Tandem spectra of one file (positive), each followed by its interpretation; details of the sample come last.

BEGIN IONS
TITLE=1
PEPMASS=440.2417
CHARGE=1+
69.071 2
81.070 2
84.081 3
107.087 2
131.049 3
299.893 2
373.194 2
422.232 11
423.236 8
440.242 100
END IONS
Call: Ion C24H35NNaO5+, likely [M+Na]+ of C24H35NO5; structure open. A better scan would help confirm this. (p = 0.81). Eluted at 1000 s.
Peak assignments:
  440.242 = precursor
  422.232 = C24H33NNaO4+ (H2O lost)
  131.049 = C9H7O+
  107.087 = C8H11+
  84.081 = C5H10N+
  81.070 = C6H9+
  69.071 = C5H9+

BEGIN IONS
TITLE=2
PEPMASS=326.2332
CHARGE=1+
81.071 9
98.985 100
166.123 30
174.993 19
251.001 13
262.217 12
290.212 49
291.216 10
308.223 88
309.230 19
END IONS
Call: Ion C18H32NO4+, likely [M+H]+ of C18H31NO4; structure open. (p = 0.87). Eluted at 999 s.
Peak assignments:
  308.223 = C18H30NO3+ (H2O lost)
  290.212 = C18H28NO2+ (2 H2O lost)
  262.217 = C17H28NO+ (CH2O2 + H2O lost)
  166.123 = C10H16NO+
  81.071 = C6H9+
Chance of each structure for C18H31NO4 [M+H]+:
  8-[3-(7-carboxyheptyl)-1H-azirin-2-yl]octanoic acid, O=C(O)CCCCCCCC1=C(CCCCCCCC(=O)O)N1 0.09
  10-Nitrolinoleic acid, CCCCCC=CCC(=CCCCCCCCC(=O)O)[N+](=O)[O-] 0.04
  something else 0.87

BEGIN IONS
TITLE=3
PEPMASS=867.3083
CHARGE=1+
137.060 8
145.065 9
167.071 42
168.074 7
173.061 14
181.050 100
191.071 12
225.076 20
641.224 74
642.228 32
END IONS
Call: Ion C44H51O18+, likely [M+H]+ of C44H50O18; structure open. (p = 0.82). Eluted at 1001 s.
Peak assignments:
  641.224 = C33H37O13+
  225.076 = C11H13O5+
  191.071 = C11H11O3+
  181.050 = C9H9O4+
  173.061 = C11H9O2+
  167.071 = C9H11O3+
  145.065 = C10H9O+
  137.060 = C8H9O2+
Chance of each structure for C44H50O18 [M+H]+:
  COc1cc(C(=O)C(CO)Oc2c(OC)cc(C3OCC4C(c5cc(OC)c(OC(CO)C(=O)c6cc(OC)c(O)c(OC)c6)c(OC)c5)OCC34)cc2OC)cc(OC)c1O (in silico) 0.13
  something else 0.87

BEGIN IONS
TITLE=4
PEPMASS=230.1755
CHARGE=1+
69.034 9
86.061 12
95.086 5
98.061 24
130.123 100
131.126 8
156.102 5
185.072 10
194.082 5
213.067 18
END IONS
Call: Likely Icaridin, CCC(C)OC(=O)N1CCCCC1CCO (C12H23NO3, [M+H]+). Likely class: Piperidines. (p = 0.81). Eluted at 1001 s.
Peak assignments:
  156.102 = C8H14NO2+ (C4H10O lost)
  130.123 = C7H16NO+
  98.061 = C5H8NO+
  95.086 = C7H11+
  86.061 = C4H8NO+
  69.034 = C4H5O+
Chance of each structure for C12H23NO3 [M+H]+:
  Icaridin, CCC(C)OC(=O)N1CCCCC1CCO 0.81
  something else 0.19

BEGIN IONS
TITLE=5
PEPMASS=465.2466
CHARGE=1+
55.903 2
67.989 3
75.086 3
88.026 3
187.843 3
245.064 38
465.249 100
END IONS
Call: Ion formula probably C23H38NaO8+. (p = 0.52). Eluted at 999 s.
Peak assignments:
  465.249 = precursor
  245.064 = C8H14NaO7+
Chance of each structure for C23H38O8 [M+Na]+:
  CC(=O)OCC1OC(OC2C=C(C)CCC(O)C(C)=CCC2C(C)C)C(O)C(O)C1O 0.12
  C=CC(C)(O)CCC=C(C)CC(C=C(C)C)OC1OC(CO)C(O)C(O)C1OC(C)=O 0.03
  something else 0.85

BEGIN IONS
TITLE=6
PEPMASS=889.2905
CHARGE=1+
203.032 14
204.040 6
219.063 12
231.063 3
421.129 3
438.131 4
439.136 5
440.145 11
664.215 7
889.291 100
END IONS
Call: Ion C44H50NaO18+, likely [M+Na]+ of C44H50O18; structure open. Likely class: Furanoid lignans. (p = 0.80). Eluted at 1001 s.
Peak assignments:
  889.291 = precursor
  664.215 = C33H37NaO13+•
  439.136 = C31H19O3+
  438.131 = C22H23NaO8+•
  219.063 = C10H12NaO4+
  204.040 = C9H9NaO4+•
  203.032 = C9H8NaO4+
Chance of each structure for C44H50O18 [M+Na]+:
  COc1cc(C(=O)C(CO)Oc2c(OC)cc(C3OCC4C(c5cc(OC)c(OC(CO)C(=O)c6cc(OC)c(O)c(OC)c6)c(OC)c5)OCC34)cc2OC)cc(OC)c1O (in silico) 0.20
  something else 0.80

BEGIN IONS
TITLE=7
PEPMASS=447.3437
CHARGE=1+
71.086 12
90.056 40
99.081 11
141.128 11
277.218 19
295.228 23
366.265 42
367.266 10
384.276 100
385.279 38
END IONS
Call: Low-mass fragments fit 141.128 C9H17O+, 99.081 C6H11O+, 90.056 C3H8NO2+, 71.086 C5H11+. Candidate ion formulas, none certain: C23H47N2O6+ 0.36. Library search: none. Eluted at 1000 s.

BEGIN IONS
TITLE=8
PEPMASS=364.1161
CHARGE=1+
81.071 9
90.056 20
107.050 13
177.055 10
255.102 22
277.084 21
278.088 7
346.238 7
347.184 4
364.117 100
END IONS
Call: Low-mass fragments fit 107.050 C7H7O+, 90.056 C3H8NO2+, 81.071 C6H9+. Candidate ion formulas, none certain: C17H22N3O2S2+ 0.16. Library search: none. Eluted at 999 s.

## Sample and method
Organism or sample type: Cyrtopodium glutiniferum
Instrument: Q Exactive Plus
Study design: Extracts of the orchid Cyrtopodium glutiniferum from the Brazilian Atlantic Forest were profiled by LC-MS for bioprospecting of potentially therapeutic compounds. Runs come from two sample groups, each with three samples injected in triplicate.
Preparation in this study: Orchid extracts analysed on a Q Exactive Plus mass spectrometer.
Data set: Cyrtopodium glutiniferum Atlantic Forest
